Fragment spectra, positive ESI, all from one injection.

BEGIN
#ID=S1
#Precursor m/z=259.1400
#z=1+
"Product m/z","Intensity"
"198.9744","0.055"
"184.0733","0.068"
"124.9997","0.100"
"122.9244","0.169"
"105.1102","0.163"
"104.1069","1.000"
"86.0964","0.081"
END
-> Small ions: 104.1069 C5H14NO+, 86.0964 C5H12N+. Tentative formulas, best first: C10H19N4O4+ (52% of fragment height). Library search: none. Elutes at 0.2 min.

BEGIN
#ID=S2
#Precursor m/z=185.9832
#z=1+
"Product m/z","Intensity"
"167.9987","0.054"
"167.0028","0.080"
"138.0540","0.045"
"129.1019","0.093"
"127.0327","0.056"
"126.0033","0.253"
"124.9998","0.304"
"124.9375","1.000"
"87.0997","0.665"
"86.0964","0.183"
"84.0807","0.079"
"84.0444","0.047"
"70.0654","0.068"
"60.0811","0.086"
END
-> No formula scored well. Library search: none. Elutes at 0.2 min.

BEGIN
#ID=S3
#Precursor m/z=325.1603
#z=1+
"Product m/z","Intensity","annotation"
"325.1597","0.166","C12H25N2O8+ precursor"
"289.1383","0.078","C12H21N2O6+"
"241.1178","0.101","C11H17N2O4+"
"205.1175","0.081","C8H17N2O4+"
"169.0967","0.070","C8H13N2O2+"
"163.1076","1.000","C6H15N2O3+"
"146.0808","0.150","C6H12NO3+"
"145.0969","0.391","C6H13N2O2+"
"144.0650","0.125","C6H10NO3+"
"128.0704","0.838","C6H10NO2+"
"112.0505","0.096",""
"100.0756","0.184","C5H10NO+"
"84.0808","0.074","C5H10N+"
"82.0651","0.207","C5H8N+"
END
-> [M+H]+ of C12H24N2O8; probably 5-(beta-galactosyloxy)-lysine, NCC(CCC(N)C(=O)O)OC1OC(CO)C(O)C(O)C1O or a near isomer. Likely class: Fatty Acyls. Elutes at 0.3 min.
Ranked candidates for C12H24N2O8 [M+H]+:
  5-(beta-galactosyloxy)-lysine, NCC(CCC(N)C(=O)O)OC1OC(CO)C(O)C(O)C1O: 0.72
  Galactosylhydroxylysine, NCCCCC(C(=O)O)N(O)C1OC(CO)C(O)C(O)C1O: 0.04
  other: 0.24

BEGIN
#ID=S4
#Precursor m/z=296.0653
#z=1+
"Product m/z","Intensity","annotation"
"296.0653","0.243","C8H20KNO6P+ precursor"
"236.9923","0.271","C5H11KO6P+ (*CCOP(=O)([O-])OCC(O)CO)"
"169.9856","0.045",""
"104.1069","1.000","C5H14NO+ choline"
"86.0964","0.148","C5H12N+"
END
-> [M+K]+ of C8H20NO6P, probably Glycero-3-phosphocholine, C[N+](C)(C)CCOP(=O)([O-])OCC(O)CO. Elutes at 0.3 min.
Ranked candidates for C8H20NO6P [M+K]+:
  Glycero-3-phosphocholine, C[N+](C)(C)CCOP(=O)([O-])OCC(O)CO: 0.78
  other: 0.22

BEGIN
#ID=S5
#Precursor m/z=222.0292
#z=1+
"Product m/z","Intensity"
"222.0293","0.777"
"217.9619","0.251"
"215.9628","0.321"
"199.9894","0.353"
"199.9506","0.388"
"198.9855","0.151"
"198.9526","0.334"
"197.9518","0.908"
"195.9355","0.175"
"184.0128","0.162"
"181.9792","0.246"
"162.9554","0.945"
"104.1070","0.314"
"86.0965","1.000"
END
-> [M+K]+ of C5H14NO4P; best candidate, uncertain: Phosphocholine, C[N+](C)(C)CCOP(=O)([O-])O. Elutes at 0.3 min.

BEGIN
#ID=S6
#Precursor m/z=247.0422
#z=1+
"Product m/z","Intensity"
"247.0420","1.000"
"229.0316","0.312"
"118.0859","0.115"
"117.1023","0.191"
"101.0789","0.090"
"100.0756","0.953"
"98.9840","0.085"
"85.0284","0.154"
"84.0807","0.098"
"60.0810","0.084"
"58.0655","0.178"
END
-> Neutral losses: H2O to 229.0316. Small ions: 85.0284 C4H5O2+. Tentative formulas, best first: C5H15N2O5S2+ (74% of fragment height). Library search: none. Elutes at 0.3 min.

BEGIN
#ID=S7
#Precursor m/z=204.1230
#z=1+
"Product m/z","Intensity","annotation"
"204.1231","0.310","C9H18NO4+ precursor"
"145.0494","0.138","C6H9O4+"
"129.1384","0.217",""
"116.0704","0.059","C5H10NO2+"
"112.1119","0.222","C7H14N+"
"88.0869","0.053",""
"85.0284","1.000","C4H5O2+"
"70.0654","0.064","C4H8N+"
"60.0812","0.166","C3H10N+"
END
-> Tentatively Acetylcarnitine, CC(=O)OC(CC(=O)O)C[N+](C)(C)C or a related isomer (C9H18NO4, [M]+). Elutes at 0.3 min.
Ranked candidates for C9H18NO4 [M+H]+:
  Acetylcarnitine, CC(=O)OC(CC(=O)O)C[N+](C)(C)C: 0.30
  other: 0.70

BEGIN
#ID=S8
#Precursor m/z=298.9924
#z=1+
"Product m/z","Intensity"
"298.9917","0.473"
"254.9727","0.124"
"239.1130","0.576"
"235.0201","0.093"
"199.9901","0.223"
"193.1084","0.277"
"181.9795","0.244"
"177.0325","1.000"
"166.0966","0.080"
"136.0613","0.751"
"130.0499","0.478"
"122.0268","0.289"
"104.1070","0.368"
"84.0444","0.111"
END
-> Small ions: 84.0444 C4H6NO+. No formula scored well. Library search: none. Elutes at 0.3 min.

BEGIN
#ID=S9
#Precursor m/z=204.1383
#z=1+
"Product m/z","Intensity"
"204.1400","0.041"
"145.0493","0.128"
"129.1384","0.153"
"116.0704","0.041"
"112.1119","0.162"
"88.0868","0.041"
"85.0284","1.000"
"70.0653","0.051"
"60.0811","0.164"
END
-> Small ions: 129.1384 C7H17N2+, 112.1119 C7H14N+, 70.0653 C4H8N+, 60.0811 C3H10N+. No formula scored well. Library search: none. Elutes at 0.3 min.

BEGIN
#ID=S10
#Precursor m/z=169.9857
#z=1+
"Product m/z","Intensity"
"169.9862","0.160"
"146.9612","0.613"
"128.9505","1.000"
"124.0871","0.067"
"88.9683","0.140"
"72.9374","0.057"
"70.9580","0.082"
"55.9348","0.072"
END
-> Reads as inorganic or metal-containing ion. Elutes at 0.3 min.

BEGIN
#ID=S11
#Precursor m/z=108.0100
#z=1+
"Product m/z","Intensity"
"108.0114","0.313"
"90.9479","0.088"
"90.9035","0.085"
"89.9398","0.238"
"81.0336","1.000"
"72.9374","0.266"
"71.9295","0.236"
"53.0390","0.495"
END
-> No formula scored well. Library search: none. Elutes at 0.3 min.

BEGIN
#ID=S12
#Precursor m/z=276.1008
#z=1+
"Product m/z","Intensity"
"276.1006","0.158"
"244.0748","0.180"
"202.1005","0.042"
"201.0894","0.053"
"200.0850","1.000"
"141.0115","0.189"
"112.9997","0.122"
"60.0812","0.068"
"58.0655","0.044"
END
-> Neutral losses: CH4O to 244.0748. Tentative formulas, best first: C10H18N3O4S+ (78% of fragment height). Top candidate: [M+H]+ of C10H17N3O4S. If C10H18N3O4S+: assigned ions: 244.0748 C9H14N3O3S+, 202.1005 C8H16N3OS+, 200.0850 C8H14N3OS+, 141.0115 C5H5N2OS+, 60.0812 C3H10N+, 58.0655 C3H8N+. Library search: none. Elutes at 0.3 min.

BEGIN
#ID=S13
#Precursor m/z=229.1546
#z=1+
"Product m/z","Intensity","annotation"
"229.1544","1.000","C11H21N2O3+ precursor"
"223.8934","0.029",""
"205.9272","0.045",""
"198.0703","0.027",""
"187.9165","0.088",""
"186.1057","0.105",""
"172.9519","0.048",""
"154.9418","0.015",""
"142.0861","0.149","C7H12NO2+"
"132.0654","0.062","C5H10NO3+"
"127.0323","0.199",""
"70.0654","0.337","C4H8N+"
"60.0812","0.093","C3H10N+"
"58.0655","0.014","C3H8N+"
END
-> Ion formula C11H21N2O3+; adduct and structure open. A better scan would help confirm this. Elutes at 0.3 min.
Ranked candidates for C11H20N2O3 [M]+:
  Tmap, CC(C(=O)N1CCCC1C(=O)[O-])[N+](C)(C)C: 0.30
  other: 0.70

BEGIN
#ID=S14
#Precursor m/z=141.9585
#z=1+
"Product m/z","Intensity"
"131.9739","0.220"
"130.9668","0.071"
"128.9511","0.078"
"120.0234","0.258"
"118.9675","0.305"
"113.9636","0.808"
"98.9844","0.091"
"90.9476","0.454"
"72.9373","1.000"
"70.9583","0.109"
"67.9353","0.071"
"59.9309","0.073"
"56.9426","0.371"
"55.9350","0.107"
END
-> Reads as inorganic or metal-containing ion. Elutes at 0.4 min.

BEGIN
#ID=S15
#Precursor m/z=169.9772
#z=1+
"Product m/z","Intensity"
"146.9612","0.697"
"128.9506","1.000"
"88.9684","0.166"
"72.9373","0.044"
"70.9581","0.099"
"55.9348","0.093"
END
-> Reads as inorganic or metal-containing ion. Elutes at 0.4 min.

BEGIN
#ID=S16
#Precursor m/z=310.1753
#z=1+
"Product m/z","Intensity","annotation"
"310.1762","0.277","C15H24N3O4+ precursor"
"213.1231","1.000","C10H17N2O3+"
"195.1128","0.162","C10H15N2O2+"
"126.0549","0.317","C6H8NO2+"
"116.0705","0.235","C5H10NO2+"
"98.0600","0.178","C5H8NO+"
"91.9102","0.042",""
"70.0654","0.947","C4H8N+"
END
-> [M+H]+ of C15H23N3O4; probably Pro-Pro-Pro, O=C(O)C1CCCN1C(=O)C1CCCN1C(=O)C1CCCN1 or a near isomer. Likely class: Polypeptides. Elutes at 0.4 min.
Ranked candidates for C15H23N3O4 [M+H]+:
  Pro-Pro-Pro, O=C(O)C1CCCN1C(=O)C1CCCN1C(=O)C1CCCN1: 0.79
  other: 0.21

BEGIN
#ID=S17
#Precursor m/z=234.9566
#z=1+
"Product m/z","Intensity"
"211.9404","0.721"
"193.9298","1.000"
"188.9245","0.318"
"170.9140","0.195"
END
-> Reads as inorganic or metal-containing ion. Elutes at 0.4 min.

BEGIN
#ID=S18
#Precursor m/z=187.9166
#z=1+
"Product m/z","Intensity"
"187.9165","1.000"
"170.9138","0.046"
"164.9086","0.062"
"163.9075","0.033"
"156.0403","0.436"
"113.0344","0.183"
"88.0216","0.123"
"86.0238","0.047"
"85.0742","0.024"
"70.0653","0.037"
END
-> No formula scored well. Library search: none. Elutes at 0.4 min.

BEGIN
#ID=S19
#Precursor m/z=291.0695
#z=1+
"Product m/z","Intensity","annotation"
"291.0692","0.047","C10H12N4NaO5+ precursor"
"268.8917","0.153",""
"267.8844","0.113",""
"159.0277","1.000","C5H4N4NaO+"
END
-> [M+Na]+ of C10H12N4O5; best candidate, uncertain: Inosine, O=c1nc[nH]c2c1ncn2C1OC(CO)C(O)C1O. Likely class: Purine nucleosides. Elutes at 0.4 min.
Ranked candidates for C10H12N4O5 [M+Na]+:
  Inosine, O=c1nc[nH]c2c1ncn2C1OC(CO)C(O)C1O: 0.59
  O=C1N=CN=C2C1C=NN2C1OC(CO)C(O)C1O: 0.05
  other: 0.36

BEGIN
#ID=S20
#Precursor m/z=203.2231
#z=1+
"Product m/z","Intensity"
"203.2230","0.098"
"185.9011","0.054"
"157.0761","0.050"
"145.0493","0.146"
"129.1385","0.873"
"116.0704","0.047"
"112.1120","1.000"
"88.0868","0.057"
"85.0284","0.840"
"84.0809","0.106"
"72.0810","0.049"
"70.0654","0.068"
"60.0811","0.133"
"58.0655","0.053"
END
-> C10H26N4, seen as [M+H]+; assigned to Spermine, NCCCNCCCCNCCCN. Much of the strong signal is not assigned to this ion. Elutes at 0.4 min.

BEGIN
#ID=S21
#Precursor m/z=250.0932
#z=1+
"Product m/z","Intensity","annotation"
"250.0930","0.180","C10H12N5O3+ precursor"
"226.9543","0.104",""
"208.9455","0.046",""
"203.9382","0.046",""
"136.0617","1.000","C5H6N5+"
END
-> Best ion formula, uncertain: C10H12N5O3+. A better scan would help confirm this. Elutes at 0.4 min.
Ranked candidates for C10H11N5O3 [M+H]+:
  Nc1ncnc2c1ncn2C1OC(CO)C2OC21: 0.10
  2-(6-aminopurin-9-yl)-5-methylideneoxolane-3,4-diol, C=C1OC(n2cnc3c(N)ncnc32)C(O)C1O: 0.04
  2-(6-aminopurin-9-yl)-5-methyl-2,3-dihydrofuran-3,4-diol, CC1=C(O)C(O)C(n2cnc3c(N)ncnc32)O1: 0.03
  other: 0.83

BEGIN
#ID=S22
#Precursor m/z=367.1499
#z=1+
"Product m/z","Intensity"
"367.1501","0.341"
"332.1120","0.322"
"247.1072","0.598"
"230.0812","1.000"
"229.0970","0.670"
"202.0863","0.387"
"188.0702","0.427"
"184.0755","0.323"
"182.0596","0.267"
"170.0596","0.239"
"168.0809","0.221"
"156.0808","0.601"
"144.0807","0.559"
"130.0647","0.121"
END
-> Neutral losses: H2O + NH3 to 332.1120. Tentative formulas, best first: C17H23N2O7+ (91% of fragment height). Top candidate: [M+H]+ of C17H22N2O7. If C17H23N2O7+: fragments: 332.1120 C17H18NO6+, 247.1072 C13H15N2O3+, 230.0812 C13H12NO3+, 229.0970 C13H13N2O2+, 202.0863 C12H12NO2+, 188.0702 C11H10NO2+, 184.0755 C12H10NO+, 182.0596 C12H8NO+, 170.0596 C11H8NO+, 168.0809 C12H10N+, 156.0808 C11H10N+, 144.0807 C10H10N+, 130.0647 C9H8N+. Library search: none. Elutes at 0.5 min.

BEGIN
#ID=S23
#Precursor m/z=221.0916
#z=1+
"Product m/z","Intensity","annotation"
"221.0932","0.187","C11H13N2O3+ precursor"
"175.0863","1.000","C10H11N2O+"
"158.0599","0.336","C10H8NO+"
"157.0760","0.127","C10H9N2+"
"132.0446","0.064","C8H6NO+"
"130.0649","0.188","C9H8N+"
END
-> [M+H]+ of C11H12N2O3; best candidate, uncertain: Oxindolylalanine, NC(CC1C(=O)Nc2ccccc21)C(=O)O. Likely class: Indoles and derivatives. Elutes at 0.5 min.
Ranked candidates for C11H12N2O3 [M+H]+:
  Oxindolylalanine, NC(CC1C(=O)Nc2ccccc21)C(=O)O: 0.64
  O=C(O)C1CC2c3ccccc3NOC2N1: 0.04
  2-(3-amino-2-oxo-3,4-dihydro-1H-quinolin-4-yl)acetic acid, NC1C(=O)Nc2ccccc2C1CC(=O)O: 0.04
  O=C(O)C1CC2(O)c3ccccc3NC2N1: 0.03
  other: 0.25

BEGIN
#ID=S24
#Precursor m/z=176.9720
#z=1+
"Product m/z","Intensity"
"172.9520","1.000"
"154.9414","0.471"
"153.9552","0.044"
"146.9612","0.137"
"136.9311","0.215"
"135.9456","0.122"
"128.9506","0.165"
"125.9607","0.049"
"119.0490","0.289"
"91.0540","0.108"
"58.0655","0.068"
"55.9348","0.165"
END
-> Reads as inorganic or metal-containing ion. Elutes at 0.5 min.

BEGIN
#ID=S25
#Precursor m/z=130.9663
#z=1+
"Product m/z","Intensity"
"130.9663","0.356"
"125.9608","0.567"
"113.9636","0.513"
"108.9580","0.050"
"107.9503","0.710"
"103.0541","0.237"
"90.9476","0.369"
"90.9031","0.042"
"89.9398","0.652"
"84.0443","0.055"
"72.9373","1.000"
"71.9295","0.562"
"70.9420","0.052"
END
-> Reads as inorganic or metal-containing ion. Elutes at 0.5 min.

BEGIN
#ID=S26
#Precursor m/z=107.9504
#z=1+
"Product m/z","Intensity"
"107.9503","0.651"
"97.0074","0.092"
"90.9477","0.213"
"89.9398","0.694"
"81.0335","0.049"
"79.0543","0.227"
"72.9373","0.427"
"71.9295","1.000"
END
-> Reads as inorganic or metal-containing ion. Elutes at 0.6 min.

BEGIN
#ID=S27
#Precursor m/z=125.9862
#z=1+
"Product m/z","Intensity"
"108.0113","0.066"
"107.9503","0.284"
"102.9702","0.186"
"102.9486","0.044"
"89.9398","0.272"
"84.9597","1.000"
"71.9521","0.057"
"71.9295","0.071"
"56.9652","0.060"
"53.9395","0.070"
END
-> Reads as inorganic or metal-containing ion. Elutes at 0.6 min.

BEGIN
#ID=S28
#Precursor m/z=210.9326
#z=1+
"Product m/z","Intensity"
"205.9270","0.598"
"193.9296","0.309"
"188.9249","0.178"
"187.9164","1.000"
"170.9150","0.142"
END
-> Reads as inorganic or metal-containing ion. Elutes at 0.6 min.

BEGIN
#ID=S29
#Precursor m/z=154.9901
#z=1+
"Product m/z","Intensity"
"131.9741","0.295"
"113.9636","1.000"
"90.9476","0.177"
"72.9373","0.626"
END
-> Reads as inorganic or metal-containing ion. Elutes at 0.6 min.

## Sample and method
Source: Mus musculus
Mass spectrometer: Q Exactive
Extract: methanol-water (1:1)
Method: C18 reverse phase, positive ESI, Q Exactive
Sex: female
Dataset: ABX 3D Mouse Plates 17-21
